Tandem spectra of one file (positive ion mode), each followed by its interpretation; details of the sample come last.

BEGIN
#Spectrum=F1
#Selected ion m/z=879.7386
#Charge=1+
573.6843|3
575.5827|8
577.5957|6
579.6102|3
595.5259|18 <C35H72NaO5+>
597.5437|72 <C37H73O5+>
598.5826|8
599.5475|69
600.5851|9
601.5956|23
602.6813|3
623.5623|100 <C39H75O5+>
624.5288|11
625.5670|5
END
Likely formula C55H100O6 ([M+Na]+, ion C55H100NaO6+). Likely class: Glycerolipids. A better scan would help confirm this. (p = 0.92). Observed at 1672 s.

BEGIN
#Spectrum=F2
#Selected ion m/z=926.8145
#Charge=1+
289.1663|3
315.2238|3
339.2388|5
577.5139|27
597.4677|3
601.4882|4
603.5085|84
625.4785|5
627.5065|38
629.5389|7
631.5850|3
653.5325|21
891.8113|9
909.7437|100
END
Best ion formula, uncertain: C59H108NO6+. Much of the strong signal is not assigned to this ion. Observed at 1678 s.

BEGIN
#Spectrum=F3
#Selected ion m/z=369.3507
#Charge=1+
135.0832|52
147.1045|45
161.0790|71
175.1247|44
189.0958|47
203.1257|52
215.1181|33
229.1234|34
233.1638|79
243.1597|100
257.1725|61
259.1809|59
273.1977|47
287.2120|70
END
Ion formula C27H45+; adduct and structure open. A better scan would help confirm this. Much of the strong signal is not assigned to this ion. Observed at 1680 s.

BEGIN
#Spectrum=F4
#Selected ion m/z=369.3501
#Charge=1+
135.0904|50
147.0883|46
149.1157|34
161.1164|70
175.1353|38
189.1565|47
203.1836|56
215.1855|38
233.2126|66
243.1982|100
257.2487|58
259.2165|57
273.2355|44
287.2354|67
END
Best ion formula, uncertain: C27H45+. A better scan would help confirm this. Much of the strong signal is not assigned to this ion. Observed at 1670 s.

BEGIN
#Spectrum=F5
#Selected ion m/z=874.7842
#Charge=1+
313.3711|2
551.6271|4
573.5312|22
575.5271|67 <C37H69NO3+•>
577.5334|77
579.6204|25
601.5427|100 <C39H71NO3+•>
603.5536|10 <C36H75O6+>
839.8081|15
857.7695|64
END
Best ion formula, uncertain: C55H104NO6+. (p = 0.82). Observed at 1674 s.

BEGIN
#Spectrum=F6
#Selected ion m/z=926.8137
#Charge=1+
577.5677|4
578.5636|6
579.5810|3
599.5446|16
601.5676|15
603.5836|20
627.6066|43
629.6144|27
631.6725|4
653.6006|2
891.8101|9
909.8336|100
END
Best ion formula, uncertain: C59H108NO6+. Observed at 1668 s.

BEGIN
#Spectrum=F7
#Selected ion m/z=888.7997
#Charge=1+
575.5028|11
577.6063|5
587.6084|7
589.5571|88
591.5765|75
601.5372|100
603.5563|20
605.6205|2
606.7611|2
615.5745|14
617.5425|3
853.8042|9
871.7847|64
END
Ion formula C56H106NO6+; adduct and structure open. Observed at 1682 s.

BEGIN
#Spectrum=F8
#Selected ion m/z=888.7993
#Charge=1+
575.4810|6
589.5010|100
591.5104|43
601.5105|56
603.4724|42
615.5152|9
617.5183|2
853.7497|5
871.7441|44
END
Ion formula C56H106NO6+; adduct and structure open. Observed at 1674 s.

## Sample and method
Sample origin: Homo sapiens
Instrument: LTQ Velos ETD
Sample: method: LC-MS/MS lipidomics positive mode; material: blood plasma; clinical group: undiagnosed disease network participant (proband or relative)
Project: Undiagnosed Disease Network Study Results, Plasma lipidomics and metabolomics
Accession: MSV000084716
